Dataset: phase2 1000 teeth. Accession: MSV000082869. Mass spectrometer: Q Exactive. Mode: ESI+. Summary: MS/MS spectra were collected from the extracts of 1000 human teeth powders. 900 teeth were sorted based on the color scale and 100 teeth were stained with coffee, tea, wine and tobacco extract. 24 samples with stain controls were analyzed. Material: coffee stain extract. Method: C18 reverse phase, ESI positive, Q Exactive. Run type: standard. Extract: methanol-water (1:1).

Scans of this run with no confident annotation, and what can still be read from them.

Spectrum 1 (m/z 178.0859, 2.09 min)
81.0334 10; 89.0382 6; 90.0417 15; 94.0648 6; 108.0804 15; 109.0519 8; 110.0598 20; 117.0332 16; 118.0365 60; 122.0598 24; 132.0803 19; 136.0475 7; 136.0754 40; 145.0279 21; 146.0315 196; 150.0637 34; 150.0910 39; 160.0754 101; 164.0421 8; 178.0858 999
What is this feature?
Ion C10H12NO2+, likely [M+H]+ of C10H11NO2; structure open.

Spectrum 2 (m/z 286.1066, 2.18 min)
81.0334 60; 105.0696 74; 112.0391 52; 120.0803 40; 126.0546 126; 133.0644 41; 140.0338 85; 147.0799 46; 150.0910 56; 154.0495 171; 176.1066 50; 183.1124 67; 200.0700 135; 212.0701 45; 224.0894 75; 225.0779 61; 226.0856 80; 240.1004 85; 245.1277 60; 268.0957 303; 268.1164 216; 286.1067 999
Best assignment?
Ion C16H16NO4+, likely [M+H]+ of C16H15NO4; structure open.
Fragment ions: 81.0334: C5H5O+ | 105.0696: C8H9+ | 112.0391: C5H6NO2+ | 120.0803: C8H10N+ | 126.0546: C6H8NO2+ | 133.0644: C9H9O+ | 140.0338: C6H6NO3+ | 147.0799: C10H11O+ | 150.0910: C9H12NO+ | 154.0495: C7H8NO3+ | 200.0700: C12H10NO2+ (loss of C4H6O2) | 212.0701: C13H10NO2+ (loss of C3H6O2) | 225.0779: C14H11NO2+• | 226.0856: C14H12NO2+ (loss of C2H4O2) | 240.1004: C15H14NO2+ (loss of CH2O2) | 268.0957: C16H14NO3+ (loss of H2O) | 286.1067: C16H16NO4+ precursor

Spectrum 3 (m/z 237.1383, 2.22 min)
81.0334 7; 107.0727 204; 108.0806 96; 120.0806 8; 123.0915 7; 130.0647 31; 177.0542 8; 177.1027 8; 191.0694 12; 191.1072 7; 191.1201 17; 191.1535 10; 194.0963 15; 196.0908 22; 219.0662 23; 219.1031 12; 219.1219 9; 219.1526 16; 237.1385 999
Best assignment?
Tentative formulas, best first: C16H17N2+ 0.89. The first would be C16H16N2 as [M+H]+. Assuming C16H17N2+: main product ions: 194.0963 C14H12N+, 130.0647 C9H8N+, 120.0806 C8H10N+, 108.0806 C7H10N+.

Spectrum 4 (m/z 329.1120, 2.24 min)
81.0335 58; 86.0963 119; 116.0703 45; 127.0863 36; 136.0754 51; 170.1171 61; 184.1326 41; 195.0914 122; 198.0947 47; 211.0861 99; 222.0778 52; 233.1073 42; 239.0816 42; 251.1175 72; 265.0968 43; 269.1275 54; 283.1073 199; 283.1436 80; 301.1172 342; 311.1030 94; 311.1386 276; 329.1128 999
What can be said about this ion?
Ion C17H17N2O5+, likely [M+H]+ of C17H16N2O5; structure open.
Fragment ions: 81.0335: C5H5O+ | 116.0703: C5H10NO2+ | 127.0863: C6H11N2O+ | 136.0754: C8H10NO+ | 195.0914: C13H11N2+ | 211.0861: C13H11N2O+ | 222.0778: C14H10N2O+• | 233.1073: C16H13N2+ (loss of CH4O5) | 239.0816: C14H11N2O2+ (loss of C3H6O3) | 251.1175: C16H15N2O+ (loss of CH2O4) | 265.0968: C16H13N2O2+ (loss of CH2O2 + H2O) | 283.1073: C16H15N2O3+ (loss of CH2O2) | 301.1172: C16H17N2O4+ (loss of CO) | 311.1030: C17H15N2O4+ (loss of H2O) | 329.1128: C17H17N2O5+ precursor

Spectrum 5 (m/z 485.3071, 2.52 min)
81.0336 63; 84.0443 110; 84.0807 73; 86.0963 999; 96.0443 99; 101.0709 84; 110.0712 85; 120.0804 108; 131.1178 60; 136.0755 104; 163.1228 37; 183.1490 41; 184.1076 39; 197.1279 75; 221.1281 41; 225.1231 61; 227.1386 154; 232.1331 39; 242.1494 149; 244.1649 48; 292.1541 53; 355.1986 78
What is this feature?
Fragments with one fitting formula: 136.0755 C8H10NO+, 131.1178 C6H15N2O+, 120.0804 C8H10N+, 110.0712 C5H8N3+, 101.0709 C4H9N2O+, 96.0443 C5H6NO+, 86.0963 C5H12N+, 84.0807 C5H10N+, 84.0443 C4H6NO+, 81.0336 C5H5O+. Tentative formulas, best first: C22H41N6O6+ 0.19.

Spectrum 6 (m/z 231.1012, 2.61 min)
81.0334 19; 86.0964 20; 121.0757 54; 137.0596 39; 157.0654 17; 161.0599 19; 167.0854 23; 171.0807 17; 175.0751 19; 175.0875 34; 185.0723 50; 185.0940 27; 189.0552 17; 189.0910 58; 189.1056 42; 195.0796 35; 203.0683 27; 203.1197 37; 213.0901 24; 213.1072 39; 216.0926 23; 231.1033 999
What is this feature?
Neutral losses: H2O to 213.0901, 2 H2O to 195.0796, C2H2O to 189.0910, CH2O2 + H2O to 167.0854. Fragments with one fitting formula: 121.0757 C7H9N2+, 86.0964 C5H12N+, 81.0334 C5H5O+.

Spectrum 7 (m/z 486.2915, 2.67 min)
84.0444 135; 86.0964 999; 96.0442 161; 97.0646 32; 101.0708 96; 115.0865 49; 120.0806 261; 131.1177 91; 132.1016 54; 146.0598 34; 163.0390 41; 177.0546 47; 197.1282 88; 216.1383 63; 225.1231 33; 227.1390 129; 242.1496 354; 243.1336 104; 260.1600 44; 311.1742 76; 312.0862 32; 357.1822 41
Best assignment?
Ion formula probably C22H40N5O7+.
Fragment ions: 84.0444: C4H6NO+ | 86.0964: C5H12N+ | 96.0442: C5H6NO+ | 101.0708: C4H9N2O+ | 115.0865: C5H11N2O+ | 120.0806: C8H10N+ | 131.1177: C6H15N2O+ | 132.1016: C6H14NO2+ | 163.0390: C9H7O3+ | 177.0546: C10H9O3+ | 197.1282: C10H17N2O2+ | 216.1383: C14H18NO+ | 227.1390: C11H19N2O3+ | 242.1496: C11H20N3O3+ | 243.1336: C11H19N2O4+ | 260.1600: C11H22N3O4+ | 311.1742: C19H23N2O2+

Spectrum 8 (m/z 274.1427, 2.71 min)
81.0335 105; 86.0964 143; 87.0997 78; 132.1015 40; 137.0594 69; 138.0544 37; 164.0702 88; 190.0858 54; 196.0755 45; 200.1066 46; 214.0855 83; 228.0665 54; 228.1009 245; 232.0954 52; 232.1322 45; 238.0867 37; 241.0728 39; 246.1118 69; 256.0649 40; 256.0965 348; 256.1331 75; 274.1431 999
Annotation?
Ion C16H20NO3+, likely [M+H]+ of C16H19NO3; structure open.
Chance of each structure for C16H19NO3 [M+H]+: 8-Demethylmaritidine, COc1cc2c(cc1O)CN1CCC23C=CC(O)CC13 14% | OC1CCCC2N3CCC12c1cc2c(cc1C3)OCO2 6% | OC1CCC23CCN(Cc4cc5c(cc42)OCO5)C3C1 3% | not listed 77%
Fragment ions: 81.0335: C5H5O+ | 86.0964: C5H12N+ | 132.1015: C6H14NO2+ | 137.0594: C8H9O2+ | 138.0544: C7H8NO2+ | 164.0702: C9H10NO2+ | 190.0858: C11H12NO2+ (loss of C5H8O) | 196.0755: C13H10NO+ (loss of C3H10O2) | 200.1066: C13H14NO+ (loss of C3H6O2) | 214.0855: C13H12NO2+ (loss of C3H8O) | 228.1009: C14H14NO2+ (loss of C2H6O) | 232.0954: C13H14NO3+ (loss of C3H6) | 232.1322: C14H18NO2+ (loss of C2H2O) | 246.1118: C14H16NO3+ (loss of C2H4) | 256.1331: C16H18NO2+ (loss of H2O) | 274.1431: C16H20NO3+ precursor

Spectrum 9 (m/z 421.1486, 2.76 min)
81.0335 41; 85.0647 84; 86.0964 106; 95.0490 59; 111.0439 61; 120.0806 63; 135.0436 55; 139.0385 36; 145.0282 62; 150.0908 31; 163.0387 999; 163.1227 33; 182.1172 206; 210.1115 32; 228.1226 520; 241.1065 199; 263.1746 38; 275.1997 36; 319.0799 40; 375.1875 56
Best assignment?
Fragments with one fitting formula: 120.0806 C8H10N+, 111.0439 C6H7O2+, 95.0490 C6H7O+, 86.0964 C5H12N+, 85.0647 C5H9O+.

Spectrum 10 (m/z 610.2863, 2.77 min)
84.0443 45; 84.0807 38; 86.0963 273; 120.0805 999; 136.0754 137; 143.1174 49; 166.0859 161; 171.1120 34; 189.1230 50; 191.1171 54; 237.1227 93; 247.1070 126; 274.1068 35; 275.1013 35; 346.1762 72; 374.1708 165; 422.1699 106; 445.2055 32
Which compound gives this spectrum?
Ion formula probably C31H40N5O8+.
Fragment ions: 84.0443: C4H6NO+ | 86.0963: C5H12N+ | 120.0805: C8H10N+ | 136.0754: C8H10NO+ | 143.1174: C7H15N2O+ | 166.0859: C9H12NO2+ | 189.1230: C8H17N2O3+ | 191.1171: C11H15N2O+ | 237.1227: C12H17N2O3+ | 247.1070: C13H15N2O3+ | 346.1762: C18H24N3O4+ | 374.1708: C19H24N3O5+ | 422.1699: C23H24N3O5+

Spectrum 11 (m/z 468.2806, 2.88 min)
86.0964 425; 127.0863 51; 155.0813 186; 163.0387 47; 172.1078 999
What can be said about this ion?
Ion formula probably C22H38N5O6+.
Fragment ions: 86.0964: C5H12N+ | 127.0863: C6H11N2O+ | 155.0813: C7H11N2O2+ | 163.0387: C9H7O3+ | 172.1078: C7H14N3O2+

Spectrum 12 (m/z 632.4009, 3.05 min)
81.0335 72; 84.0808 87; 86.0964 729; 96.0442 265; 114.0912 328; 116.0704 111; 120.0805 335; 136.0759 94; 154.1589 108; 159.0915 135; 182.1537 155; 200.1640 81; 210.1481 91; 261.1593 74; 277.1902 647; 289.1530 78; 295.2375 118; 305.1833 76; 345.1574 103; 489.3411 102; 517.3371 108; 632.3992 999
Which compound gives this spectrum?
Fragments with one fitting formula: 159.0915 C10H11N2+, 154.1589 C10H20N+, 136.0759 C8H10NO+, 120.0805 C8H10N+, 116.0704 C5H10NO2+, 114.0912 C6H12NO+, 96.0442 C5H6NO+, 86.0964 C5H12N+, 84.0808 C5H10N+, 81.0335 C5H5O+. Tentative formulas, best first: C33H54N5O7+ 0.10.

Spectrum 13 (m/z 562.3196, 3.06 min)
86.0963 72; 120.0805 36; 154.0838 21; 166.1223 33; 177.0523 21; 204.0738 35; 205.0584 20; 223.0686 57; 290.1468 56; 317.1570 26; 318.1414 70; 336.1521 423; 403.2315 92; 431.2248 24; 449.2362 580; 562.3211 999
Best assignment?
Ion C26H45N5NaO7+, likely [M+Na]+ of C26H45N5O7; structure open.
Fragment ions: 86.0963: C5H12N+ | 120.0805: C8H10N+ | 166.1223: C10H16NO+ | 204.0738: C8H11N3NaO2+ | 223.0686: C8H12N2NaO4+ | 290.1468: C13H21N3NaO3+ | 431.2248: C20H32N4NaO5+ | 449.2362: C20H34N4NaO6+ | 562.3211: C26H45N5NaO7+ precursor

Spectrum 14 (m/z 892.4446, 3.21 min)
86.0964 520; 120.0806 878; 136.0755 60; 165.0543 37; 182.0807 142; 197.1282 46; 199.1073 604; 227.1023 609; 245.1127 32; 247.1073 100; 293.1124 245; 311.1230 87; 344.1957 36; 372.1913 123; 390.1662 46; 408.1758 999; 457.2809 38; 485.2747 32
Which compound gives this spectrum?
Ion C45H62N7O12+, likely [M+H]+ of C45H61N7O12; structure open.
Fragment ions: 86.0964: C5H12N+ | 120.0806: C8H10N+ | 136.0755: C8H10NO+ | 182.0807: C9H12NO3+ | 197.1282: C10H17N2O2+ | 199.1073: C9H15N2O3+ | 227.1023: C10H15N2O4+ | 247.1073: C13H15N2O3+ | 293.1124: C14H17N2O5+ | 311.1230: C14H19N2O6+

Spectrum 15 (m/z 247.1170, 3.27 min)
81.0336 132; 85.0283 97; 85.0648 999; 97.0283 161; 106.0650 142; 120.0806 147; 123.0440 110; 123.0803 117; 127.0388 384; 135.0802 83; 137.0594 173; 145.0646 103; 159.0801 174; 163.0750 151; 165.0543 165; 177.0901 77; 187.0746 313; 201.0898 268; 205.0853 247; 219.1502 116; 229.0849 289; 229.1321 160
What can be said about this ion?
Neutral losses: C6H10O5 to 85.0648. Fragments with one fitting formula: 127.0388 C6H7O3+, 123.0803 C8H11O+, 120.0806 C8H10N+, 106.0650 C7H8N+, 97.0283 C5H5O2+, 85.0648 C5H9O+, 85.0283 C4H5O2+, 81.0336 C5H5O+.

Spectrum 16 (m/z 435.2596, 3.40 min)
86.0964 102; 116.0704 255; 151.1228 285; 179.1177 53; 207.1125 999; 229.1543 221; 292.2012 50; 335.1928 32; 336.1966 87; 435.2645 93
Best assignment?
Fragments with one fitting formula: 151.1228 C9H15N2+, 116.0704 C5H10NO2+, 86.0964 C5H12N+.

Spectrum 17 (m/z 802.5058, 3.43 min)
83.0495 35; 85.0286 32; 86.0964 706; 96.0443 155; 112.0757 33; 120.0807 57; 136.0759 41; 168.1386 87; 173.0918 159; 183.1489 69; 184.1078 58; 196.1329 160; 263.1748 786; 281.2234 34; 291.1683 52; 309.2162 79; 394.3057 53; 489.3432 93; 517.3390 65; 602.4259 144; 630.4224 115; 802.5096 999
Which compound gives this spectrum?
Fragments with one fitting formula: 173.0918 C7H13N2O3+, 168.1386 C10H18NO+, 136.0759 C8H10NO+, 120.0807 C8H10N+, 96.0443 C5H6NO+, 86.0964 C5H12N+.

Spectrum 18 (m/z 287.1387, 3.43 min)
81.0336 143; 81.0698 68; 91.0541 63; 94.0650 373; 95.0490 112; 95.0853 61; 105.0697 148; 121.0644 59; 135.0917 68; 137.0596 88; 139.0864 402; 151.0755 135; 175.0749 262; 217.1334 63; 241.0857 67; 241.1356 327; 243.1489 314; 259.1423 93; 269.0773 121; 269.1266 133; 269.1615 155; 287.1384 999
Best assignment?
Ion C16H19N2O3+, likely [M+H]+ of C16H18N2O3; structure open.
Fragment ions: 81.0336: C5H5O+ | 81.0698: C6H9+ | 91.0541: C7H7+ | 94.0650: C6H8N+ | 95.0490: C6H7O+ | 95.0853: C7H11+ | 105.0697: C8H9+ | 121.0644: C8H9O+ | 135.0917: C8H11N2+ | 137.0596: C8H9O2+ | 139.0864: C7H11N2O+ | 151.0755: C9H11O2+ | 175.0749: C11H11O2+ | 217.1334: C13H17N2O+ (loss of C3H2O2) | 241.0857: C15H13O3+ (loss of CH6N2) | 243.1489: C15H19N2O+ (loss of CO2) | 287.1384: C16H19N2O3+ precursor

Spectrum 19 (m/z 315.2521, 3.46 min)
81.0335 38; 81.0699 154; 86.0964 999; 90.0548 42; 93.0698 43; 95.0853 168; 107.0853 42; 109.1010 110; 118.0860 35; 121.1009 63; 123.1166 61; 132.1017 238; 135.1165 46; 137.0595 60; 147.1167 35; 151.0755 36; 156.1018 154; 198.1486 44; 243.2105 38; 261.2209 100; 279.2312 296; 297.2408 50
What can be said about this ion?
Neutral losses: 2 H2O to 279.2312, 3 H2O to 261.2209. Fragments with one fitting formula: 123.1166 C9H15+, 109.1010 C8H13+, 95.0853 C7H11+, 86.0964 C5H12N+, 81.0699 C6H9+.

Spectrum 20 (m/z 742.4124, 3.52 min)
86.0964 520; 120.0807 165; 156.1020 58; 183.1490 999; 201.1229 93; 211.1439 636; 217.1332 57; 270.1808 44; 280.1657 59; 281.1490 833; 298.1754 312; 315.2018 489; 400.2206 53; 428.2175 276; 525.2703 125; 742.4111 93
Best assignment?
Fragments with one fitting formula: 156.1020 C8H14NO2+, 120.0807 C8H10N+, 86.0964 C5H12N+.

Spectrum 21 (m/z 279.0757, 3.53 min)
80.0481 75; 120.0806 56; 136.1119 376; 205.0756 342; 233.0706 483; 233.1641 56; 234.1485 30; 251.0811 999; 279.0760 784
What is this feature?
Neutral losses: CO to 251.0811, CH2O2 to 233.0706, C2H2O3 to 205.0756. Fragments with one fitting formula: 120.0806 C8H10N+.

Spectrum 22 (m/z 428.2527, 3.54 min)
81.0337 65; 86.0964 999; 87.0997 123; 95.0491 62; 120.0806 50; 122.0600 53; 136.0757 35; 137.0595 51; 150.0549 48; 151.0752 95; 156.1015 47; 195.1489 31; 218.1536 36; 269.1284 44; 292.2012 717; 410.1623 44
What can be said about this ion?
Ion C24H34N3O4+, likely [M+H]+ of C24H33N3O4; structure open.
Fragment ions: 81.0337: C5H5O+ | 86.0964: C5H12N+ | 95.0491: C6H7O+ | 120.0806: C8H10N+ | 122.0600: C7H8NO+ | 137.0595: C8H9O2+ | 150.0549: C8H8NO2+ | 151.0752: C9H11O2+ | 156.1015: C8H14NO2+ | 269.1284: C16H17N2O2+ | 292.2012: C16H26N3O2+
